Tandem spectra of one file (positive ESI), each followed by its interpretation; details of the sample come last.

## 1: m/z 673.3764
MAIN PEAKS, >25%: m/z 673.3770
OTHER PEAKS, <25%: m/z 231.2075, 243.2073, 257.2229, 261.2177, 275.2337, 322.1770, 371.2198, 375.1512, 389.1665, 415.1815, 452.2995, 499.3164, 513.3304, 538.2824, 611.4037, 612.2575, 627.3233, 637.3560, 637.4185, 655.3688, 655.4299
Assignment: Precursor loses 2 H2O to 637.3560. Retention time: 6.2 min.

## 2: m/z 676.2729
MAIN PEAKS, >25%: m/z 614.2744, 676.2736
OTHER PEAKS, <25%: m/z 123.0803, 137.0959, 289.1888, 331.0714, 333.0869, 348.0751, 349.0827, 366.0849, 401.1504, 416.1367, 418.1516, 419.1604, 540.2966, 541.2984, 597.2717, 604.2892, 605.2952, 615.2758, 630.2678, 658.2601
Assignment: Precursor loses CH2O2 to 630.2678. Fragments with one fitting formula: 137.0959 C9H13O+, 123.0803 C8H11O+. Ranked ion formulas (unconfirmed): C33H46N3O8S2+, score 0.08. Retention time: 6.2 min.

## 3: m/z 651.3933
MAIN PEAKS, >25%: m/z 124.0159, 126.0551 [C6H8NO2+], 144.0657 [C6H10NO3+], 364.2850 [C22H38NO3+], 395.1793 [C17H28N2NaO7+], 409.1949, 412.3062 [C23H42NO5+], 421.1949, 435.2106, 496.2690 [C26H40O9+•]
OTHER PEAKS, <25%: m/z 221.9930, 365.2885, 394.2956 [C23H40NO4+], 413.3098, 422.1985, 430.3165 [C23H44NO6+], 538.2792, 580.2904, 606.2705, 616.2523, 634.2655, 651.3944 [C31H56N4NaO9+ precursor]
Assignment: Best ion formula, uncertain: C31H56N4NaO9+. Confidence 0.53. Retention time: 6.4 min.

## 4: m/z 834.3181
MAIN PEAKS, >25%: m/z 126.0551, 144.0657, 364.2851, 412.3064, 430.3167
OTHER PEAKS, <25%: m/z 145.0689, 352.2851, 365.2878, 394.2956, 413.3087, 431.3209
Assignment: Fragments with one fitting formula: 144.0657 C6H10NO3+, 126.0551 C6H8NO2+. Retention time: 6.4 min.

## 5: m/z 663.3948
MAIN PEAKS, >25%: m/z 407.1793, 435.2107, 663.3943 [C32H56N4NaO9+ precursor]
OTHER PEAKS, <25%: m/z 251.1733 [C12H24N2NaO2+], 279.2045 [C14H28N2NaO2+], 321.2150 [C16H30N2NaO3+], 335.1945 [C16H28N2NaO4+], 363.2252, 389.1687 [C18H26N2NaO6+], 393.2002 [C18H30N2NaO6+], 408.1824, 417.2012 [C20H30N2NaO6+], 436.2139
Assignment: Ion C32H56N4NaO9+, likely [M+Na]+ of C32H56N4O9; structure open. Class: Fatty Acyls. Another ion of the same compound would help confirm this. Confidence 0.90. Retention time: 6.4 min.

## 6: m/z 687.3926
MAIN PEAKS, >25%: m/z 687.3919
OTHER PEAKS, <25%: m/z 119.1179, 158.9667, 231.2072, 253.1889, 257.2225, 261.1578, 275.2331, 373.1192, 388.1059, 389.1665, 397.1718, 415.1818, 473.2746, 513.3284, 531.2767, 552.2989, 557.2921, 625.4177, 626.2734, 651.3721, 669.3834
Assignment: Precursor loses H2O to 669.3834, 2 H2O to 651.3721. Fragments with one fitting formula: 119.1179 C5H15N2O+. Retention time: 6.5 min.

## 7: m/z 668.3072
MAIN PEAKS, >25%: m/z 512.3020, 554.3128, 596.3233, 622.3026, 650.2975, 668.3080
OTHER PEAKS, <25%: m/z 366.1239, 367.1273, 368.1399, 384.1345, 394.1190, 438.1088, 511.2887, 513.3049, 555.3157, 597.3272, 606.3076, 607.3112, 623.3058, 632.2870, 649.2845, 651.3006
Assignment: Precursor loses H2O to 650.2975, 2 H2O to 632.2870, CH2O2 to 622.3026. Retention time: 6.5 min.

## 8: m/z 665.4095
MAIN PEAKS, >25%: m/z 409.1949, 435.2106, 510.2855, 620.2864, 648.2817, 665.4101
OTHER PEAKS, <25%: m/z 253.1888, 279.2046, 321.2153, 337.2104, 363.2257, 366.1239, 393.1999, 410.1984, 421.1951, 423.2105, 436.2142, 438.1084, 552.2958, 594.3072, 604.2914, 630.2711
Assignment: The ion is C32H58N4NaO9+. Another ion of the same compound would help confirm this. Retention time: 6.6 min.

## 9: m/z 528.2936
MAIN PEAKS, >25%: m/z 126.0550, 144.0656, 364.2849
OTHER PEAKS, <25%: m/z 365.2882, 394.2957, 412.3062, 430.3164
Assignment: Fragments with one fitting formula: 144.0656 C6H10NO3+, 126.0550 C6H8NO2+. Retention time: 6.7 min.

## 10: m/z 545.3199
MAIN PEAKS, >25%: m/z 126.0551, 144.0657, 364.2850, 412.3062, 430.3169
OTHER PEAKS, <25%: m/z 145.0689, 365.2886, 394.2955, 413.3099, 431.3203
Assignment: Fragments with one fitting formula: 144.0657 C6H10NO3+, 126.0551 C6H8NO2+. Retention time: 6.7 min.

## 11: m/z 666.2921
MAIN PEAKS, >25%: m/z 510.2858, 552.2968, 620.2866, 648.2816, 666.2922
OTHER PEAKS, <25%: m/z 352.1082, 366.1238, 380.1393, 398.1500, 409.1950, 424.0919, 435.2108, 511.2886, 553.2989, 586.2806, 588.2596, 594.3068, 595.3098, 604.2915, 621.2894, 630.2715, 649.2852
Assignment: Precursor loses H2O to 648.2816, 2 H2O to 630.2715, CH2O2 to 620.2866. Ranked ion formulas (unconfirmed): C36H43F2N3O5P+, score 0.50. Retention time: 6.8 min.

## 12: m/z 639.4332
MAIN PEAKS, >25%: m/z 227.2120 [C13H27N2O+], 241.2276 [C14H29N2O+], 243.2067 [C13H27N2O2+], 257.2225 [C14H29N2O2+], 324.1923 [C16H26N3O4+], 337.2124 [C18H29N2O4+], 351.2284 [C19H31N2O4+], 465.3075 [C24H41N4O5+], 479.3233 [C25H43N4O5+], 483.3187 [C24H43N4O6+], 621.4227 [C33H57N4O7+ loss of H2O]
OTHER PEAKS, <25%: m/z 123.0803 [C8H11O+], 125.0962 [C8H13O+], 203.0814 [C11H11N2O2+], 213.1239 [C10H17N2O3+], 228.2153, 242.2308, 347.1970 [C19H27N2O4+], 361.2120 [C20H29N2O4+], 455.3221 [C23H43N4O5+], 497.3336 [C25H45N4O6+], 622.4260
Assignment: Ion C33H59N4O8+, likely [M+H]+ of C33H58N4O8; structure open. Confidence 0.87. Retention time: 6.8 min.

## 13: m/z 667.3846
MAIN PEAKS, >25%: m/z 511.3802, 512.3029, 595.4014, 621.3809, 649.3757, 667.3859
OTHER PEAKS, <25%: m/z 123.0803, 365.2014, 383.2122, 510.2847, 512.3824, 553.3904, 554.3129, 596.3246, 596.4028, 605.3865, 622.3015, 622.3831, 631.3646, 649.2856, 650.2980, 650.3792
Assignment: Precursor loses H2O to 649.3757, 2 H2O to 631.3646, CH2O2 to 621.3809. Fragments with one fitting formula: 123.0803 C8H11O+. Retention time: 6.9 min.

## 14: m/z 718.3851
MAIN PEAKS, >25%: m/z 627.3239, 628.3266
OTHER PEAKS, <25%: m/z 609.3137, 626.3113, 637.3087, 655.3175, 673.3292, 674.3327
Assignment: Precursor loses C2H7N to 673.3292, C3H9NO2 to 627.3239. Retention time: 6.9 min.

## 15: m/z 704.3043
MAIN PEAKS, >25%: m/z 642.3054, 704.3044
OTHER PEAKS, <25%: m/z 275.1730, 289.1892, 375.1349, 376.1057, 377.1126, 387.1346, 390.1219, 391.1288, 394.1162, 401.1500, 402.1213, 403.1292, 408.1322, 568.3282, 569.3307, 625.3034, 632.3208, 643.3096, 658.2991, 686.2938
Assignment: Precursor loses H2O to 686.2938. Retention time: 6.9 min.

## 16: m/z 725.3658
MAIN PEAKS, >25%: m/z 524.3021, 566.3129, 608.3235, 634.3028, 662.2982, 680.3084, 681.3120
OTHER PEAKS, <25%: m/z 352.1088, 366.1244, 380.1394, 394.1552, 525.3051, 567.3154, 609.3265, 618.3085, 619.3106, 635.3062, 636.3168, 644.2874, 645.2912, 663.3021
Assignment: Precursor loses C2H7N to 680.3084, C3H9NO2 to 634.3028. Retention time: 7.0 min.

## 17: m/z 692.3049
MAIN PEAKS, >25%: m/z 364.1080, 536.3016 [C32H42NO6+], 578.3128 [C34H44NO7+], 646.3019 [C37H44NO9+ loss of CH2O2], 674.2978 [C38H44NO10+ loss of H2O], 692.3048 [C38H46NO11+ precursor]
OTHER PEAKS, <25%: m/z 123.0806 [C8H11O+], 394.1555 [C27H22O3+•], 435.2102 [C19H33NO10+•], 436.0935, 436.2127, 466.1395, 537.3049, 579.3145, 620.3234 [C36H46NO8+ loss of C2O3], 621.3264, 630.3066 [C37H44NO8+ loss of CH2O3], 631.3033, 647.3056, 649.3068, 656.2865 [C38H42NO9+ loss of 2 H2O], 675.2991
Assignment: Best ion formula, uncertain: C38H46NO11+. Confidence 0.56. Retention time: 7.0 min.

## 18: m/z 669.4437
MAIN PEAKS, >25%: m/z 257.2227 [C14H29N2O2+], 367.2233 [C19H31N2O5+], 651.4335 [C34H59N4O8+ loss of H2O]
OTHER PEAKS, <25%: m/z 102.0915 [C5H12NO+], 111.1170 [C8H15+], 119.1181 [C5H15N2O+], 211.1079 [C10H15N2O3+], 229.1188 [C10H17N2O4+], 258.2263, 322.1765 [C16H24N3O4+], 340.1873 [C16H26N3O5+], 368.2265, 395.3277 [C23H43N2O3+], 485.3341 [C24H45N4O6+], 495.3189 [C25H43N4O6+], 513.3301, 623.3129, 624.3134, 652.4371
Assignment: Ion C34H61N4O9+, likely [M+H]+ of C34H60N4O9; structure open. Class: Fatty Acyls. Confidence 0.95. Retention time: 7.1 min.
Candidates for C34H60N4O9 [M+H]+, with the chance of each: 0.10 CC(C)CCCC=CC(=O)N(O)CCCCCNC(=O)CC(O)(CC(=O)NCCCCCN(O)C(=O)C=CCCCC(C)C)C(=O)O; 0.90 not listed

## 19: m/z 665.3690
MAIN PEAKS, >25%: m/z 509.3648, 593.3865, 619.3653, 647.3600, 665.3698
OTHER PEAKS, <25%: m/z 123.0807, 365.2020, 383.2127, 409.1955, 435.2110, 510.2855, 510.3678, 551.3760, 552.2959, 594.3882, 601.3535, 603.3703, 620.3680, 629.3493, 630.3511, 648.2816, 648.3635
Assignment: Precursor loses H2O to 647.3600, 2 H2O to 629.3493, CH2O2 to 619.3653. Fragments with one fitting formula: 123.0807 C8H11O+. Retention time: 7.1 min.

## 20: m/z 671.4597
MAIN PEAKS, >25%: m/z 257.2227 [C14H29N2O2+], 259.2384 [C14H31N2O2+], 513.3287 [C25H45N4O7+], 625.3077, 626.3109, 653.4487 [C34H61N4O8+ loss of H2O]
OTHER PEAKS, <25%: m/z 102.0915 [C5H12NO+], 119.1181 [C5H15N2O+], 211.1080 [C10H15N2O3+], 229.1186 [C10H17N2O4+], 258.2263, 260.2422, 322.1764 [C16H24N3O4+], 340.1874 [C16H26N3O5+], 367.2234 [C19H31N2O5+], 369.2391 [C19H33N2O5+], 485.3343 [C24H45N4O6+], 487.3498 [C24H47N4O6+], 514.3320, 515.3453 [C25H47N4O7+], 531.3401 [C25H47N4O8+], 654.4519
Assignment: Best ion formula, uncertain: C34H63N4O9+. Confidence 0.55. Retention time: 7.1 min.

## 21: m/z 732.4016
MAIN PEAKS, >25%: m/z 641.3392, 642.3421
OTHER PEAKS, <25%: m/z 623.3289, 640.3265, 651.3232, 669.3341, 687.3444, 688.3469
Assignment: Precursor loses C2H7N to 687.3444, C3H9NO2 to 641.3392. Retention time: 7.1 min.

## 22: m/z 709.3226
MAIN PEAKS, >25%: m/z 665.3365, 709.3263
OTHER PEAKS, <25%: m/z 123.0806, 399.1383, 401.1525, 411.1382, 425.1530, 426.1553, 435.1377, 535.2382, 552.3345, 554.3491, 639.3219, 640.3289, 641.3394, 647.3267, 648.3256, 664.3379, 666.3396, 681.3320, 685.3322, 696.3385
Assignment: Fragments with one fitting formula: 123.0806 C8H11O+. Retention time: 7.2 min.

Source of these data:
Organism: Bacillus sp. OV752
MS platform: Q Exactive
Sample metadata: extract: methanol-water (1:1); strain: Bacillus sp. OV752; medium: R2A; method: C18 reverse phase, positive mode, Q Exactive; material: culture supernatant
Data set: Populus trees 153 microbial isolates
